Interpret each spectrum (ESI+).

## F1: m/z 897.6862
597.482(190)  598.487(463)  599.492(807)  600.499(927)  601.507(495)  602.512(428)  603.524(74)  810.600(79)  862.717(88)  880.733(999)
Ion formula C57H94NaO6+; adduct and structure open. Another ion of the same compound would help confirm this. RT = 9.9 min

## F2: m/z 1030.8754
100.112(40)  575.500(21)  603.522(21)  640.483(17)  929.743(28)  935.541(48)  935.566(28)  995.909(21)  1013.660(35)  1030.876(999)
Tentative composition C67H116NO6+. RT = 10.3 min

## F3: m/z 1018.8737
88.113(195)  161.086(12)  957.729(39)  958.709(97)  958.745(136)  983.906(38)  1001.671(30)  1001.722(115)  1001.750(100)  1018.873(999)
Tentative composition C66H116NO6+. RT = 10.4 min

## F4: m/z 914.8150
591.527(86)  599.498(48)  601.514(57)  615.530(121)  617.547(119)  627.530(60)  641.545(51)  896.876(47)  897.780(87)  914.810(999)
Ion formula C58H108NO6+; adduct and structure open. This scan alone may not settle the call. RT = 10.6 min

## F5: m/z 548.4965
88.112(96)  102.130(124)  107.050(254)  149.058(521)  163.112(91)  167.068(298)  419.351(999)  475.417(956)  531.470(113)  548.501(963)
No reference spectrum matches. No confident formula. Neutral losses: NH3 to 531.470. Small ions: 107.050 C7H7O+, 88.112 C5H14N+. RT = 11.2 min

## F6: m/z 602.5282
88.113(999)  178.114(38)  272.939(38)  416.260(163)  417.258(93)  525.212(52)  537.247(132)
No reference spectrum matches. Ranked ion formulas (unconfirmed): C42H68NO+ 0.19. Small ions: 88.113 C5H14N+. RT = 11.2 min

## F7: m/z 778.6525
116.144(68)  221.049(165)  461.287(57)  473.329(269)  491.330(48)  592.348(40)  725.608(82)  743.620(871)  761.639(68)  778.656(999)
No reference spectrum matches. No confident formula. Neutral losses: H2O + NH3 to 743.620. Small ions: 116.144 C7H18N+. RT = 11.2 min

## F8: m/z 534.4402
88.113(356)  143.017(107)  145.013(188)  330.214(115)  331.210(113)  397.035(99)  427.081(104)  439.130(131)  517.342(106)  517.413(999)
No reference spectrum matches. Ranked ion formulas (unconfirmed): C35H56N3O+ 0.24. Small ions: 88.113 C5H14N+. RT = 11.3 min

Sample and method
Source: Rattus norvegicus
Time: 126 week of age
Material: plasma
Strain: low capacity runner (LCR)
Method: RP LC-QTOF
Treatment: untrained control
Sex: Male
Data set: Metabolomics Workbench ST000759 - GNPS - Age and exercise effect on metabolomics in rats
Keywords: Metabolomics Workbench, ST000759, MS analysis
